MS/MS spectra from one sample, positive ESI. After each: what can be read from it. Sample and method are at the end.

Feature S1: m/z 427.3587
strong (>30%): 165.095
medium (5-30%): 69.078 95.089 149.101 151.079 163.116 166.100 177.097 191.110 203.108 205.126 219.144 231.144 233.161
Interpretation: The ion is C29H47O2+. This scan alone may not settle the call. Much of the strong signal is not assigned to this ion. Eluted at 8.3 min.

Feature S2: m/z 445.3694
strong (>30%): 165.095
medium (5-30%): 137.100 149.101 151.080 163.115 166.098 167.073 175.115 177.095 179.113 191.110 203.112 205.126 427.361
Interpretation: The ion is C29H49O3+. This scan alone may not settle the call. Much of the strong signal is not assigned to this ion. Eluted at 8.4 min.

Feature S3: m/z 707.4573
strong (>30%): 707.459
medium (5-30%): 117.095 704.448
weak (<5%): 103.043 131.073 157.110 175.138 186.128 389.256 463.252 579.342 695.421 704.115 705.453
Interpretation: Best ion formula, uncertain: C34H68NaO13+. This scan alone may not settle the call. Eluted at 8.2 min.

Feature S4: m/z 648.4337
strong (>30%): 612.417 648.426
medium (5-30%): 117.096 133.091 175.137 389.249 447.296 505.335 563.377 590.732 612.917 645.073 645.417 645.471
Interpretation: Formula: undetermined. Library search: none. Eluted at 8.6 min.

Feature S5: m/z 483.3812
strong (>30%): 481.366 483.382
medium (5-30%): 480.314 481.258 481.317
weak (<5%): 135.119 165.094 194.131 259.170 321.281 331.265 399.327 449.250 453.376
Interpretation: Best ion formula, uncertain: C30H52NaO3+. This scan alone may not settle the call. Eluted at 8.1 min.

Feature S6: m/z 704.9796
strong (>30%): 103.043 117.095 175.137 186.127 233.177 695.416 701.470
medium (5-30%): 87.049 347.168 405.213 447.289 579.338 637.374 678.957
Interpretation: Formula candidates: C18H21BrF2KN4O16+ (47% of fragment height). Top candidate: [M+K]+ of C18H21BrF2N4O16. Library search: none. Eluted at 8.1 min.

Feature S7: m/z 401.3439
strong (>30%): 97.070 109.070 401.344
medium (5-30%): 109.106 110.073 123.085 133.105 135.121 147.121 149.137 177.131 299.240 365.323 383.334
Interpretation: Ion C27H45O2+, likely [M+H]+ of C27H44O2; structure open. Much of the strong signal is not assigned to this ion. Eluted at 8.2 min.

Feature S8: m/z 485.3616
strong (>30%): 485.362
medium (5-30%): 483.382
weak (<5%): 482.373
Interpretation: The ion is C29H50NaO4+. This ion alone may not settle the call. Eluted at 8.4 min.

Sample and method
Sample origin: Mus musculus
MS platform: impact
Treatment: Trypanosoma cruzi infection (CL+Luc)
Method: LC-MS C18 positive ESI, maXis Impact
Infection phase: post
Extract: 50% methanol
Material: feces
Latitude and longitude as deposited: 32.84 N, 117.26 W
Time: day 10 post-infection
Health: Chagas disease (infected)
